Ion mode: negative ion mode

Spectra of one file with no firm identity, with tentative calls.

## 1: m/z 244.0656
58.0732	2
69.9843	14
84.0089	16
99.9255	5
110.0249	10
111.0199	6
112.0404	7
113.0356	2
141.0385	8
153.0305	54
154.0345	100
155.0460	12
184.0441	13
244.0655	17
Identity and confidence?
Losses from the precursor: C2H4O2 to 184.0441.

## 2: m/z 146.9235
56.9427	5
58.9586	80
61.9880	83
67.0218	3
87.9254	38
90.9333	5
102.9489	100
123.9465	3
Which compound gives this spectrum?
Likely inorganic or metal-containing ion.

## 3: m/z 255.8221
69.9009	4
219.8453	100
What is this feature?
Likely inorganic or metal-containing ion.

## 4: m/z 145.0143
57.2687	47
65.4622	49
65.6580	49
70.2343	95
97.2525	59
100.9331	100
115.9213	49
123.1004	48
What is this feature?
Composition C5H5O5-; not identified further. Some main peaks are unassigned, so the spectrum may be mixed.

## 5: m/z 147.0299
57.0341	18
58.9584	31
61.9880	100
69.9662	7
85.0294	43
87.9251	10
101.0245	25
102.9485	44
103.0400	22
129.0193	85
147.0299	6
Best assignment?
Losses from the precursor: H2O to 129.0193, CO2 to 103.0400, CH2O2 to 101.0245. Best ion formula, uncertain: C5H7O5-. The call may need more than this one scan.

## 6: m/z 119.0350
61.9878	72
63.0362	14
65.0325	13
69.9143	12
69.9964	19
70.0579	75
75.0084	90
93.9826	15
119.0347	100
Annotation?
Composition C4H7O4-; not identified further.

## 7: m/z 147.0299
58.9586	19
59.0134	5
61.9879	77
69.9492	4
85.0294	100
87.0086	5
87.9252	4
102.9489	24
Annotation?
Composition C5H7O5-; not identified further. Some main peaks are unassigned, so the spectrum may be mixed.

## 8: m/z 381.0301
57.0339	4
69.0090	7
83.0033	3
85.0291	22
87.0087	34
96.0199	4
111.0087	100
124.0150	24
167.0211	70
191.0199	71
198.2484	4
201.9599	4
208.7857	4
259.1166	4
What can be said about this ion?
Candidate ion formulas, none certain: C11H8F3N4O8- 0.32.

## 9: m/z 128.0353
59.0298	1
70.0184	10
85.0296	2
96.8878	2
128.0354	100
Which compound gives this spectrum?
Losses from the precursor: HNCO to 85.0296. Likely formula C5H7NO3 ([M-H]-, ion C5H6NO3-).

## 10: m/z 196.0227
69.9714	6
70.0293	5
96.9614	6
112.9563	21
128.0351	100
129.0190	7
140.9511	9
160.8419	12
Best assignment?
Likely inorganic or metal-containing ion.

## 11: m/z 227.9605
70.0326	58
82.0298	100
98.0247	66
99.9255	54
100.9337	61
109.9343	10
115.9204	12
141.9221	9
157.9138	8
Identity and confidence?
No annotation.

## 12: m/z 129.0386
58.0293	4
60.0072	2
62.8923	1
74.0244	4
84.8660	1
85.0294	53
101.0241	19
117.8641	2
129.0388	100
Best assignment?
Not annotated.

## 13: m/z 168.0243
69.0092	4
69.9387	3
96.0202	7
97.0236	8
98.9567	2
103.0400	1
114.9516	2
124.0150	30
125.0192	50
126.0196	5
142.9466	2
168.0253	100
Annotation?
Losses from the precursor: HNCO to 125.0192.

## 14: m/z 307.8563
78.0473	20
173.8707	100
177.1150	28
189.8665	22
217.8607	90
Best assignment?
Likely inorganic or metal-containing ion.

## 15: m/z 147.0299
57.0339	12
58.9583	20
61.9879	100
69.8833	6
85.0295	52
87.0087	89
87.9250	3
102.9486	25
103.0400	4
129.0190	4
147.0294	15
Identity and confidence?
Losses from the precursor: C2H4O2 to 87.0087. Best ion formula, uncertain: C5H7O5-. The call may need more than this one scan.

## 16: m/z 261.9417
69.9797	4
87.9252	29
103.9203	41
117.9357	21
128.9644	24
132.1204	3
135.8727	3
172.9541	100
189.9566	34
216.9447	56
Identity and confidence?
Likely inorganic or metal-containing ion.

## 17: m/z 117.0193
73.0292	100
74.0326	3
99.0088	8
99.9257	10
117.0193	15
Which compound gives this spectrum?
Losses from the precursor: CO2 to 73.0292. [M-H]- of C4H6O4, probably Succinic acid, O=C(O)CCC(=O)O.
Possible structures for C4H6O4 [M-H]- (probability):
  Succinic acid, O=C(O)CCC(=O)O: 74%
  something else: 26%

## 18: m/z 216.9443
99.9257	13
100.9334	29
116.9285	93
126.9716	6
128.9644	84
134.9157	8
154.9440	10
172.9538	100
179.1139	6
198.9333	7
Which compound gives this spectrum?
Likely inorganic or metal-containing ion.

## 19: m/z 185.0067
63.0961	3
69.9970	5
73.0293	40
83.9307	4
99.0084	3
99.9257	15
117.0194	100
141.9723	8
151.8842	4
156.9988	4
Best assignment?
Unassigned.
